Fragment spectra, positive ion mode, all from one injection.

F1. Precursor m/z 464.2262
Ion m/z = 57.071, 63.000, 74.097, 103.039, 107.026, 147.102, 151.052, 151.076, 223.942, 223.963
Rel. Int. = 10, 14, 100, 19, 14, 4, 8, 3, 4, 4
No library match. Formula: undetermined. By mass alone: 103.039 C4H7O3+, 74.097 C4H12N+. Eluted at 4.7 min.

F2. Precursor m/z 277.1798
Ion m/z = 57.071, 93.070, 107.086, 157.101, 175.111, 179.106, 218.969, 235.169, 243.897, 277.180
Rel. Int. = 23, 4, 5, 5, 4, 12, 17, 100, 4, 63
ion = C4H9+, C7H9+, C8H11+, C12H13+, -, C11H15O2+ (C6H10O lost), -, C15H23O2+ (C2H2O lost), -, precursor
Ion C17H25O3+, likely [M+H]+ of C17H24O3; structure open. Eluted at 8.4 min.
Structure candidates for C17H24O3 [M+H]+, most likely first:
0.38 (2,6-ditert-butyl-4-formylphenyl) acetate, CC(=O)Oc1c(C(C)(C)C)cc(C=O)cc1C(C)(C)C
0.05 (2,4-ditert-butyl-6-formylphenyl) acetate, CC(=O)Oc1c(C=O)cc(C(C)(C)C)cc1C(C)(C)C
0.03 (3,6-ditert-butyl-2-formylphenyl) acetate, CC(=O)Oc1c(C(C)(C)C)ccc(C(C)(C)C)c1C=O
0.03 CC(=O)OC=C1C=C(C(C)(C)C)C(=O)C(C(C)(C)C)=C1
0.51 none of these

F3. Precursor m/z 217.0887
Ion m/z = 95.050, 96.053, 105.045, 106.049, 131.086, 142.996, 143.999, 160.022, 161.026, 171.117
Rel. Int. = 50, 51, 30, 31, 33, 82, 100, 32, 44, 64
Reads as magnesium adduct ion (MgC4H16N3O4Na+). Eluted at 7.7 min.

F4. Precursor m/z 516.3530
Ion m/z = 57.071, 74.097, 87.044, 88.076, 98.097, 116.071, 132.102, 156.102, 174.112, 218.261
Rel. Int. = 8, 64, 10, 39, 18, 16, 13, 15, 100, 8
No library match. Tentative formulas, best first: C27H50NO8+ (86% of fragment height). Assuming C27H50NO8+: assigned ions: 174.112 C8H16NO3+, 156.102 C8H14NO2+, 87.044 C4H7O2+, 57.071 C4H9+. Eluted at 5.2 min.

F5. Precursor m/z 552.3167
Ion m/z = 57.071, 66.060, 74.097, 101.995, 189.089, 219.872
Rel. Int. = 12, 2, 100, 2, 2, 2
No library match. Tentative formulas, best first: C29H46NO9+ (59% of fragment height). By mass alone: 74.097 C4H12N+. Eluted at 6.3 min.

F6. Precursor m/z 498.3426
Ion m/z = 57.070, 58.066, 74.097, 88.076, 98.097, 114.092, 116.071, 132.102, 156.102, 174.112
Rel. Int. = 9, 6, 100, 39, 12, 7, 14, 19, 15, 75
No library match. Tentative formulas, best first: C27H48NO7+ (84% of fragment height). Assuming C27H48NO7+: fragments: 174.112 C8H16NO3+, 156.102 C8H14NO2+, 132.102 C6H14NO2+, 116.071 C5H10NO2+, 114.092 C6H12NO+, 98.097 C6H12N+, 88.076 C4H10NO+, 74.097 C4H12N+, 58.066 C3H8N+, 57.070 C4H9+. Eluted at 6.3 min.

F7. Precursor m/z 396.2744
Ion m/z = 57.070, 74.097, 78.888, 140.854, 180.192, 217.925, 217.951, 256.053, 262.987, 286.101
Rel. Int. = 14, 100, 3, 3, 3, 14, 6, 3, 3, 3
ion = C4H9+, C4H12N+, -, -, -, -, -, -, -, -
The ion is C22H38NO5+. A better scan would help confirm this. Eluted at 7.6 min.

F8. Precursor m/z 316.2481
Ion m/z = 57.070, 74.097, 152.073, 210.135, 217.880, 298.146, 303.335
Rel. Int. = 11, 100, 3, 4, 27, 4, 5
ion = C4H9+, C4H12N+, -, -, -, -, -
The ion is C17H34NO4+. A better scan would help confirm this. Eluted at 4.5 min.

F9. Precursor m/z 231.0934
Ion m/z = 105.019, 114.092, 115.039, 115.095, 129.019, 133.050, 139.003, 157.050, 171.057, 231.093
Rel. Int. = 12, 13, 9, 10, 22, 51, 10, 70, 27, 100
Tentative composition C14H16OP+. The call may need more than this one scan. Much of the strong signal is not assigned to this ion. Eluted at 6.0 min.

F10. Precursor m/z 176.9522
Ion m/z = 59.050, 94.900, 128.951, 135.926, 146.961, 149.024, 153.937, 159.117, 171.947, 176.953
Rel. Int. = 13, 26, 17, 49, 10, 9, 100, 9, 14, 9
Likely inorganic or metal-containing ion. Eluted at 9.0 min.

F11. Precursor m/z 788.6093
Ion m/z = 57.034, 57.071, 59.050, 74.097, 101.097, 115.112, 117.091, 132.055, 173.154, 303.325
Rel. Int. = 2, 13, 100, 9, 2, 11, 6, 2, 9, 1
ion = -, C4H9+, C3H7O+, -, -, C7H15O+, C6H13O2+, -, C10H21O2+, -
Ion C40H86NO13+, likely [M+NH4]+ of C40H82O13; structure open. Likely class: Organooxygen compounds. Eluted at 10.8 min.
Structure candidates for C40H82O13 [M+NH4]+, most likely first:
0.25 CCCCOCC(C)OCC(C)OCC(C)OCC(C)OCC(C)OCC(C)OCC(C)OCC(C)OCC(C)OCC(C)OCC(C)OCC(C)O
0.15 CCCCOC(C)COC(C)COC(C)COC(C)COC(C)COC(C)COC(C)COC(C)COC(C)COC(C)COC(C)COC(C)CO
0.60 none of these

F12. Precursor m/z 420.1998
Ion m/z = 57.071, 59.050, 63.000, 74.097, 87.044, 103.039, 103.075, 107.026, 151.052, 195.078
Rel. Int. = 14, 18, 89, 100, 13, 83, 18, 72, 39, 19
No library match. Formula: undetermined. By mass alone: 103.075 C5H11O2+, 103.039 C4H7O3+, 87.044 C4H7O2+, 74.097 C4H12N+. Eluted at 4.4 min.

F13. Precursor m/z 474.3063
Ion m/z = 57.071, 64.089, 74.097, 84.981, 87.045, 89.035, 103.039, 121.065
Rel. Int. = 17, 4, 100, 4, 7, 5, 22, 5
ion = C4H9+, -, -, -, C4H7O2+, -, C4H7O3+, C8H9O+
Tentative composition C24H44NO8+. Eluted at 8.4 min.

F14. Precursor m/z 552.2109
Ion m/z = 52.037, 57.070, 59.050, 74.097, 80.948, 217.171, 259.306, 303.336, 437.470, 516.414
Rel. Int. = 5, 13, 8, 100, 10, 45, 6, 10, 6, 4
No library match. Formula: undetermined. By mass alone: 74.097 C4H12N+, 57.070 C4H9+. Eluted at 10.7 min.

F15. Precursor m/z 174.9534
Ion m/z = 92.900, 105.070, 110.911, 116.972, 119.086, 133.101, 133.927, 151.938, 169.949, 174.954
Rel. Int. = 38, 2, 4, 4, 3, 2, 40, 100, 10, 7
Likely inorganic or metal-containing ion. Eluted at 6.3 min.

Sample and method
Source given for the study: environmental samples
Instrument: Q Exactive
Setting: shipboard incubation experiment
Method: LC-MS/MS positive mode, Q Exactive
Material: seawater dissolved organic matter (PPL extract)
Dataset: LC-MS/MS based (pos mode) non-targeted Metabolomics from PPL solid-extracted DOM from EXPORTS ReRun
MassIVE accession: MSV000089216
